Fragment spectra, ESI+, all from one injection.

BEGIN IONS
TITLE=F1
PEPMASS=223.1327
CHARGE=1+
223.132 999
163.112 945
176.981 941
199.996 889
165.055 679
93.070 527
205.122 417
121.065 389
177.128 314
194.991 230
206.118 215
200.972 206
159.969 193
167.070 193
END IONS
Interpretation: Ion C13H19O3+, likely [M+H]+ of C13H18O3; structure open. Estimated probability 0.77. Retention 288 s.
Fragment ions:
  93.070 C7H9+
  121.065 C8H9O+
  163.112 C11H15O+
  165.055 C9H9O3+
  167.070 C9H11O3+
  177.128 C12H17O+
  205.122 C13H17O2+
  223.132 C13H19O3+ (precursor)

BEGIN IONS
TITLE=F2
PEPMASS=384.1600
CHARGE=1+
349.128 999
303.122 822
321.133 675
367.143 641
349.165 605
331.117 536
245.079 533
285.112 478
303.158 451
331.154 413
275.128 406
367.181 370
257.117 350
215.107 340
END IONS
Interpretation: Reads as calcium adduct ion (CaC13H32N2O6S+). Estimated probability 0.72. Retention 278 s.

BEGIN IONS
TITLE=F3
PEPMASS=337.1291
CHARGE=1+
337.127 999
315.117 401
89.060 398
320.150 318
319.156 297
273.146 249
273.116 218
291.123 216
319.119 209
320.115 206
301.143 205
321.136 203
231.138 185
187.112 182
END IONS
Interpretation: Tentative composition C17H21O7+. This scan alone may not settle the call. Estimated probability 0.73. Retention 282 s.
Fragment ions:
  89.060 C4H9O2+
  187.112 C13H15O+
  231.138 C15H19O2+
  291.123 C16H19O5+
  319.119 C17H19O6+
  337.127 C17H21O7+ (precursor)

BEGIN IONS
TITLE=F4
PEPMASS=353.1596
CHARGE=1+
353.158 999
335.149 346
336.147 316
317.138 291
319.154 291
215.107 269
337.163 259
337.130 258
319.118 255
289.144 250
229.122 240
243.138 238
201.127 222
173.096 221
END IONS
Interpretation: Ion C18H25O7+, likely [M+H]+ of C18H24O7; structure open. Estimated probability 0.79. Retention 283 s.
Fragment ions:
  173.096 C12H13O+
  201.127 C14H17O+
  215.107 C14H15O2+
  229.122 C15H17O2+
  243.138 C16H19O2+
  289.144 C17H21O4+
  317.138 C18H21O5+
  319.118 C17H19O6+
  335.149 C18H23O6+
  337.130 C17H21O7+
  353.158 C18H25O7+ (precursor)

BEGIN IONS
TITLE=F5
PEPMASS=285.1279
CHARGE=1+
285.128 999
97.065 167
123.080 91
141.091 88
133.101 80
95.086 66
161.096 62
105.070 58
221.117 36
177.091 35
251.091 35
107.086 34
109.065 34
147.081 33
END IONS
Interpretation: Fragments with one fitting formula: 133.101 C10H13+, 107.086 C8H11+, 105.070 C8H9+, 95.086 C7H11+. Retention 277 s.

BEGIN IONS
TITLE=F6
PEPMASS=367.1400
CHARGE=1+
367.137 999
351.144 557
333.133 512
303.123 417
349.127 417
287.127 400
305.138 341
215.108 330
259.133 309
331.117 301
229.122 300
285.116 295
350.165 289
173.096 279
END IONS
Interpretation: Likely metal adduct ion. Estimated probability 0.66. Retention 275 s.

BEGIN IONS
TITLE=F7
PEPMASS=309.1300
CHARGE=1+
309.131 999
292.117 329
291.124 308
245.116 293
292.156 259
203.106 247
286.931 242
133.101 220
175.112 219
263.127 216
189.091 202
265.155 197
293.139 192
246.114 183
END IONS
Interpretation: Fragments with one fitting formula: 133.101 C10H13+. Retention 278 s.

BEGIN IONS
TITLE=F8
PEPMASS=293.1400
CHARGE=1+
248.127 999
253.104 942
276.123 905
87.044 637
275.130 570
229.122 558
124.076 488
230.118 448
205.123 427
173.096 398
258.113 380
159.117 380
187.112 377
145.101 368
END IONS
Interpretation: Mass differences fit H2O to 275.130. Fragments with one fitting formula: 159.117 C12H15+, 145.101 C11H13+, 87.044 C4H7O2+. Retention 278 s.

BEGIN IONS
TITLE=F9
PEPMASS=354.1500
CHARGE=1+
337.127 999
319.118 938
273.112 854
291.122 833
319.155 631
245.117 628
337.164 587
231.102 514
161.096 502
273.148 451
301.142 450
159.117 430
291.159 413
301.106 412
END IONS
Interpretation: Reads as calcium adduct ion (CaC12H30N2O5S+). Estimated probability 0.64. Retention 282 s.

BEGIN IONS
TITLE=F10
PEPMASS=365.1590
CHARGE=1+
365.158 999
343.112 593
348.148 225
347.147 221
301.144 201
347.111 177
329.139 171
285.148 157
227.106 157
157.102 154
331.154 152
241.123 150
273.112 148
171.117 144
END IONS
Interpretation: Ion C19H25O7+, likely [M+H]+ of C19H24O7; structure open. Estimated probability 0.78. Retention 282 s.
Fragment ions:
  157.102 C12H13+
  171.117 C13H15+
  227.106 C15H15O2+
  241.123 C16H17O2+
  273.112 C16H17O4+
  285.148 C18H21O3+
  301.144 C18H21O4+
  329.139 C19H21O5+
  347.147 C19H23O6+
  365.158 C19H25O7+ (precursor)

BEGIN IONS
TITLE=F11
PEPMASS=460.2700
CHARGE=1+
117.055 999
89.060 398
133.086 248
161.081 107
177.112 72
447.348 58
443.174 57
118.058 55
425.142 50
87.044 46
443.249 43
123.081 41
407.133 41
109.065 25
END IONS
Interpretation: Formula candidates: C26H38NO6+ (70% of fragment height). Fragments with one fitting formula: 117.055 C5H9O3+, 89.060 C4H9O2+. Possible markers: 89.060 (polyethylene glycol unit). Retention 274 s.

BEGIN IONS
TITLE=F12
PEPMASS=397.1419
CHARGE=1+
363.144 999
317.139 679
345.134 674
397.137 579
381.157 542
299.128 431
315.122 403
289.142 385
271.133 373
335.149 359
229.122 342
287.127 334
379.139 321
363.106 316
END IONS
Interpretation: Likely metal adduct ion. Estimated probability 0.70. Retention 277 s.

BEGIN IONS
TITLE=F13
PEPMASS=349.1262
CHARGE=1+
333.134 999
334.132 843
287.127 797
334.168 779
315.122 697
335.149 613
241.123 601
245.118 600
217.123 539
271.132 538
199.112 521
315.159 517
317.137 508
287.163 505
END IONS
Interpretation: Tentative composition C16H22NaO7+. Another ion of the same compound would help confirm this. Estimated probability 0.89. Retention 283 s.
Fragment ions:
  199.112 C14H15O+
  217.123 C14H17O2+
  245.118 C15H17O3+
  271.132 C15H20NaO3+
  287.127 C15H20NaO4+

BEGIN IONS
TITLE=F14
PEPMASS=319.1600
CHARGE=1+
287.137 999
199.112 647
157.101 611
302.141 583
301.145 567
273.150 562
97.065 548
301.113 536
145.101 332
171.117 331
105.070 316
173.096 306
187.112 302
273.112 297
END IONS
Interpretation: Fragments with one fitting formula: 105.070 C8H9+. Retention 274 s.

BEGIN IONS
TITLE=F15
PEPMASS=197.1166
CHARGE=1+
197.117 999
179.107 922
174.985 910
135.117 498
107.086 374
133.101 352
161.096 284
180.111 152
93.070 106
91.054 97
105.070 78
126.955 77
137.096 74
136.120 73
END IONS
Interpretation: [M+H]+ of C11H16O3, probably Loliolide, CC1(C)CC(O)CC2(C)OC(=O)C=C12. Likely class: Benzofurans. Estimated probability 0.81. Retention 282 s.
Possible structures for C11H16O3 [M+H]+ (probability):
  81% Loliolide, CC1(C)CC(O)CC2(C)OC(=O)C=C12
  19% not listed
Fragment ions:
  91.054 C7H7+
  93.070 C7H9+
  105.070 C8H9+
  107.086 C8H11+
  133.101 C10H13+
  135.117 C10H15+
  137.096 C9H13O+
  161.096 C11H13O+
  179.107 C11H15O2+
  197.117 C11H17O3+ (precursor)

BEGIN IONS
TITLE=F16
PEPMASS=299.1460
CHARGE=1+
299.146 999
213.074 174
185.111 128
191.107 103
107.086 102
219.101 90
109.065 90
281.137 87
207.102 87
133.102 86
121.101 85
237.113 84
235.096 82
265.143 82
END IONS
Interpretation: Mass differences fit H2O to 281.137. Fragments with one fitting formula: 133.102 C10H13+, 121.101 C9H13+, 107.086 C8H11+. Retention 280 s.

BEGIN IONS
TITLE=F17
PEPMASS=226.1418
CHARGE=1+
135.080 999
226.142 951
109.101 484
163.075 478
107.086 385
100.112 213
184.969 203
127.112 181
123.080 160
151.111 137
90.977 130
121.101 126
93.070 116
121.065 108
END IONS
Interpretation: Fragments with one fitting formula: 107.086 C8H11+, 100.112 C6H14N+. Retention 290 s.

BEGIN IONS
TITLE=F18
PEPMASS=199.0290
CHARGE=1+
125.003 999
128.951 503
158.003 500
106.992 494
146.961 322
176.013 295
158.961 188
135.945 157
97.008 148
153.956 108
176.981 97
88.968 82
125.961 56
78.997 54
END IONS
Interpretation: Likely inorganic or metal-containing ion. This scan alone may not settle the call. Estimated probability 0.77. Retention 272 s.

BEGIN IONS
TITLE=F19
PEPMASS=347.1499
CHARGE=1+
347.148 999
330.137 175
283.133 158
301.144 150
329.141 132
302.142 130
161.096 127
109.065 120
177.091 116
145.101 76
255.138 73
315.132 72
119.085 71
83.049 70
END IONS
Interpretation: Tentative composition C19H23O6+. Possibly formed in the source. Estimated probability 0.55. Retention 274 s.
Fragment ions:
  83.049 C5H7O+
  109.065 C7H9O+
  119.085 C9H11+
  145.101 C11H13+
  161.096 C11H13O+
  177.091 C11H13O2+
  255.138 C17H19O2+
  283.133 C18H19O3+
  301.144 C18H21O4+
  347.148 C19H23O6+ (precursor)

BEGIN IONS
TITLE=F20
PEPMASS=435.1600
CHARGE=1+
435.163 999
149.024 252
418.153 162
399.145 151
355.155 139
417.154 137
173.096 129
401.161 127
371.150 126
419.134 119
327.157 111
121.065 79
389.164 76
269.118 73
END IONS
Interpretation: No confident match or formula. Retention 278 s.

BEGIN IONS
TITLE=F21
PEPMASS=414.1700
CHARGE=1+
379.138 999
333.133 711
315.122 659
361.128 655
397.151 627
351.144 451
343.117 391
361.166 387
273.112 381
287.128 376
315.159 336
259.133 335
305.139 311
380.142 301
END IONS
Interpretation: Likely metal adduct ion. Estimated probability 0.71. Retention 273 s.

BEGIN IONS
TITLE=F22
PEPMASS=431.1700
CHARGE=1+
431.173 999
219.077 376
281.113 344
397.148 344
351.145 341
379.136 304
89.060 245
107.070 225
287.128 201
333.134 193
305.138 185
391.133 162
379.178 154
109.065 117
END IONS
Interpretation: Fragments with one fitting formula: 107.070 C4H11O3+, 89.060 C4H9O2+. Possible markers: 89.060 (polyethylene glycol unit). Retention 289 s.

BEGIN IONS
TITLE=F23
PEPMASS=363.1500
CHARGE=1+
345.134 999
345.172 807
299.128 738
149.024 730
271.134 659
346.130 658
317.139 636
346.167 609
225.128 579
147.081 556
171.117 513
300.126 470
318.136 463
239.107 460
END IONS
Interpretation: Fragments with one fitting formula: 171.117 C13H15+. Retention 276 s.

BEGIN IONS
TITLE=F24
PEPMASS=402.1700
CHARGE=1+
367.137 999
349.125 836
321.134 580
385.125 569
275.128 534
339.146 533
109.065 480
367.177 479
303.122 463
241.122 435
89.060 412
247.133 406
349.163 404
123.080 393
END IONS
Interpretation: Fragments with one fitting formula: 89.060 C4H9O2+. Possible markers: 89.060 (polyethylene glycol unit). Retention 286 s.

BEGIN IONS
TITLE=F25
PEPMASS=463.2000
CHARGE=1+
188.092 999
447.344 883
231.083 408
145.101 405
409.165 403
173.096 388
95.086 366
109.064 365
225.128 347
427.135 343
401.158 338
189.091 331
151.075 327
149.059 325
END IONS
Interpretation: Fragments with one fitting formula: 145.101 C11H13+, 95.086 C7H11+. Retention 287 s.

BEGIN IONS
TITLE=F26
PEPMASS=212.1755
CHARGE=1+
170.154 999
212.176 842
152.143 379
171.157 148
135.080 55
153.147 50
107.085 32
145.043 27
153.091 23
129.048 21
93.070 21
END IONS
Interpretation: Tentative composition C11H22N3O+. This scan alone may not settle the call. Estimated probability 0.74. Retention 279 s.
Fragment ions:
  152.143 C10H18N+
  170.154 C10H20NO+
  212.176 C11H22N3O+ (precursor)

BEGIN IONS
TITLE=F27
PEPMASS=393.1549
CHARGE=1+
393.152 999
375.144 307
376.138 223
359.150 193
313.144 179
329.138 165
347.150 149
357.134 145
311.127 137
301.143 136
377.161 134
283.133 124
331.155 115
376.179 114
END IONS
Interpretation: Ion C20H25O8+, likely [M+H]+ of C20H24O8; structure open. Estimated probability 0.84. Retention 275 s.
Fragment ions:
  283.133 C18H19O3+
  301.143 C18H21O4+
  311.127 C19H19O4+
  313.144 C19H21O4+
  329.138 C19H21O5+
  331.155 C19H23O5+
  347.150 C19H23O6+
  357.134 C20H21O6+
  375.144 C20H23O7+
  393.152 C20H25O8+ (precursor)

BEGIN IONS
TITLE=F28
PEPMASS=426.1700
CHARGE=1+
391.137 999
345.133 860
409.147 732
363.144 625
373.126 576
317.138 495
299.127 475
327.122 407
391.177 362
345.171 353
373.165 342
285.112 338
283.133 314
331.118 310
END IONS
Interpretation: No annotation. Retention 282 s.

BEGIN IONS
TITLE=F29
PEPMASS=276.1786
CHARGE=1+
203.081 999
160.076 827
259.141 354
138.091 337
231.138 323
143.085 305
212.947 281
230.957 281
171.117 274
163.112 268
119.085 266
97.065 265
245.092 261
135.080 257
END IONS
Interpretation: Fragments with one fitting formula: 171.117 C13H15+, 143.085 C11H11+, 119.085 C9H11+. Retention 275 s.

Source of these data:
Source given for the study: environmental samples
Mass spectrometer: Q Exactive
Preparation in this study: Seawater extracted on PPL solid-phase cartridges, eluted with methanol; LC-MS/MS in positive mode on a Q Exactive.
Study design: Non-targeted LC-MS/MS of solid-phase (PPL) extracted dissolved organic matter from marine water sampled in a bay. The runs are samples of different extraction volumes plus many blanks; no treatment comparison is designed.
Material: seawater dissolved organic matter
Method: positive mode
Extract: PPL solid-phase extraction
Data set: Marine DOM Hawaii K-Bay Survey
MassIVE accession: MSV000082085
